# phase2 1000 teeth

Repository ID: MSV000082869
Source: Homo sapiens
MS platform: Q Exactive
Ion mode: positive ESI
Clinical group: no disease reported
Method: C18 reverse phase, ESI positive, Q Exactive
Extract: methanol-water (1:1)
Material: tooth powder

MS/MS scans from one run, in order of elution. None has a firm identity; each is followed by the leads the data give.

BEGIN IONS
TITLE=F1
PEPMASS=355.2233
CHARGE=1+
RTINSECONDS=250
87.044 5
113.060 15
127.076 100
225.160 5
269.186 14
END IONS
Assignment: Tentative formulas, best first: C18H31N2O5+, score 0.84. Top candidate: [M+H]+ of C18H30N2O5. Assuming C18H31N2O5+: fragment formulas: 269.186 C14H25N2O3+, 225.160 C12H21N2O2+, 127.076 C7H11O2+, 113.060 C6H9O2+, 87.044 C4H7O2+.

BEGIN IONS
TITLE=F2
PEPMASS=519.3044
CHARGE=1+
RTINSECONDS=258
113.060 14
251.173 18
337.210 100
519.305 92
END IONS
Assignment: Ion C26H44N2NaO7+, likely [M+Na]+ of C26H44N2O7; structure open. This ion alone may not settle the call.
Peak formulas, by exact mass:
- m/z 519.305 C26H44N2NaO7+ precursor
- m/z 337.210 C16H30N2NaO4+
- m/z 251.173 C12H24N2NaO2+
- m/z 113.060 C6H9O2+

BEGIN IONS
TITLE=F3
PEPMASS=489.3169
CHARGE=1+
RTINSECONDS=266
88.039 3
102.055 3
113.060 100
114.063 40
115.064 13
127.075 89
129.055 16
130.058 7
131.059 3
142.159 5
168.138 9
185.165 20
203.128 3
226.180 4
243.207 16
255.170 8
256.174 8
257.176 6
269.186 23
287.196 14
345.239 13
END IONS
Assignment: Fragments with one fitting formula: 142.159 C9H20N+, 113.060 C6H9O2+.

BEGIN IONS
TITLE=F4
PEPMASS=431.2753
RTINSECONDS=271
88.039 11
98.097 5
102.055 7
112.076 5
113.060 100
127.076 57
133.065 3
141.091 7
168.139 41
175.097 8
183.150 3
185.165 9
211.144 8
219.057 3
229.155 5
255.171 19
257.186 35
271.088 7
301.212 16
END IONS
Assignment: Tentative composition C21H39N2O7+.
Peak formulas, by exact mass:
- m/z 301.212 C15H29N2O4+
- m/z 257.186 C13H25N2O3+
- m/z 255.171 C13H23N2O3+
- m/z 229.155 C11H21N2O3+
- m/z 211.144 C11H19N2O2+
- m/z 185.165 C10H21N2O+
- m/z 175.097 C8H15O4+
- m/z 168.139 C10H18NO+
- m/z 141.091 C8H13O2+
- m/z 127.076 C7H11O2+
- m/z 113.060 C6H9O2+
- m/z 112.076 C6H10NO+
- m/z 102.055 C4H8NO2+
- m/z 98.097 C6H12N+
- m/z 88.039 C3H6NO2+

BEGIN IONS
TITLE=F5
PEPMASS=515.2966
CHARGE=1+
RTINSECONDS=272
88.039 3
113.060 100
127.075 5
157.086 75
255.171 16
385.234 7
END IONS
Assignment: Tentative composition C25H43N2O9+.
Possible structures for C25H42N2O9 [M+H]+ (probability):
- C=C(C)C(=O)OCCOC(=O)NCCC(C)CC(C)(C)C(CCO)NC(=O)OCCOC(=O)C(=C)C, p=0.35
- none of these, p=0.65
Peak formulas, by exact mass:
- m/z 385.234 C19H33N2O6+
- m/z 255.171 C13H23N2O3+
- m/z 157.086 C8H13O3+
- m/z 127.075 C7H11O2+
- m/z 113.060 C6H9O2+

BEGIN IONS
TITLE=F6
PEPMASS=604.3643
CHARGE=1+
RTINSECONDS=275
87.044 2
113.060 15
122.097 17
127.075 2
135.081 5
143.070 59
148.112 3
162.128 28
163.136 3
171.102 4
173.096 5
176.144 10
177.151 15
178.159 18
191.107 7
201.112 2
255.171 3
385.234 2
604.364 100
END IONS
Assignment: Fragments with one fitting formula: 162.128 C11H16N+, 143.070 C7H11O3+, 122.097 C8H12N+. Tentative formulas, best first: C37H50NO6+, score 0.48.

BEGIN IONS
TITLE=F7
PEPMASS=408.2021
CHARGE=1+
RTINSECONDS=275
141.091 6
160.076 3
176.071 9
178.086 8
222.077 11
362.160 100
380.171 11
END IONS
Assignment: Tentative composition C21H30NO7+.
Peak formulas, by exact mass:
- m/z 380.171 C19H26NO7+
- m/z 362.160 C19H24NO6+
- m/z 222.077 C11H12NO4+
- m/z 178.086 C10H12NO2+
- m/z 176.071 C10H10NO2+
- m/z 141.091 C8H13O2+

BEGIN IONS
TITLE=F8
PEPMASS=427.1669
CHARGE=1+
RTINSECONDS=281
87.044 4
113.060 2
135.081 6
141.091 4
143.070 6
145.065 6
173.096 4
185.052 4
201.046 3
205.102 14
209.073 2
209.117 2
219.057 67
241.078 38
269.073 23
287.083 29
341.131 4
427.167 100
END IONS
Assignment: Fragments with one fitting formula: 143.070 C7H11O3+, 141.091 C8H13O2+, 135.081 C9H11O+, 87.044 C4H7O2+. Tentative formulas, best first: C24H28O5P+, score 0.22.

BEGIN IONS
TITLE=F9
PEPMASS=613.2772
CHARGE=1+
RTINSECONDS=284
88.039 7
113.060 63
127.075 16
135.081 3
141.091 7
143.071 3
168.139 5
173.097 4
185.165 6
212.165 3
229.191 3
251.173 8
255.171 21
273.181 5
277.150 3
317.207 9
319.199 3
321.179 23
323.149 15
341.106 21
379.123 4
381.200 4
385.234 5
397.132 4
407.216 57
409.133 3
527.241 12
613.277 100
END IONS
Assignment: Fragments with one fitting formula: 168.139 C10H18NO+, 143.071 C7H11O3+, 141.091 C8H13O2+, 135.081 C9H11O+, 127.075 C7H11O2+, 113.060 C6H9O2+, 88.039 C3H6NO2+.

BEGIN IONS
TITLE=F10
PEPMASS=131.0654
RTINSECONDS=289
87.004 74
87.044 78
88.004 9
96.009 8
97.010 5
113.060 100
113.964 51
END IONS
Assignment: No annotation.

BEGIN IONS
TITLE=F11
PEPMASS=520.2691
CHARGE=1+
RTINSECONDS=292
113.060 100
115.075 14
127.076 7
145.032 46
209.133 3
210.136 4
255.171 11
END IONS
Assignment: Fragments with one fitting formula: 127.076 C7H11O2+, 115.075 C6H11O2+, 113.060 C6H9O2+.

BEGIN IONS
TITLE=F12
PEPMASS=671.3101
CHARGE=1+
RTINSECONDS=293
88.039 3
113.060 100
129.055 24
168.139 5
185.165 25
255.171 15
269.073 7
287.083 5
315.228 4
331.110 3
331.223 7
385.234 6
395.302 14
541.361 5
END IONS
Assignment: Fragments with one fitting formula: 168.139 C10H18NO+, 129.055 C6H9O3+, 113.060 C6H9O2+.

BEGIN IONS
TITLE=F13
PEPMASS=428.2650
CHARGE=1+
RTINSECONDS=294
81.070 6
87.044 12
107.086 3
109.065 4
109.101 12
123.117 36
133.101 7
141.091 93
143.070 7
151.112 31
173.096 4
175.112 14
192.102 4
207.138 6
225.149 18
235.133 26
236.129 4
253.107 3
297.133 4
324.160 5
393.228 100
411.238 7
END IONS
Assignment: Tentative composition C22H38NO7+.
Peak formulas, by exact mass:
- m/z 411.238 C22H35O7+
- m/z 393.228 C22H33O6+
- m/z 297.133 C15H21O6+
- m/z 235.133 C14H19O3+
- m/z 225.149 C13H21O3+
- m/z 207.138 C13H19O2+
- m/z 175.112 C12H15O+
- m/z 151.112 C10H15O+
- m/z 143.070 C7H11O3+
- m/z 141.091 C8H13O2+
- m/z 133.101 C10H13+
- m/z 123.117 C9H15+
- m/z 109.101 C8H13+
- m/z 109.065 C7H9O+
- m/z 87.044 C4H7O2+
- m/z 81.070 C6H9+

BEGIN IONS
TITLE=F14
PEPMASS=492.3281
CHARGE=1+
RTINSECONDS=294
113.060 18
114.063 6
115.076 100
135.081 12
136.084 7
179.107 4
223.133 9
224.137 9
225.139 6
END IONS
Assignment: Fragments with one fitting formula: 135.081 C9H11O+, 115.076 C6H11O2+, 113.060 C6H9O2+.

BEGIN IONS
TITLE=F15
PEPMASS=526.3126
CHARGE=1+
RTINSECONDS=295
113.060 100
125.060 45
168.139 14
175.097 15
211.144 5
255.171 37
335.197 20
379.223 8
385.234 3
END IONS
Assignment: Fragments with one fitting formula: 168.139 C10H18NO+, 125.060 C7H9O2+, 113.060 C6H9O2+. Tentative formulas, best first: C26H44N3O8+, score 0.36.
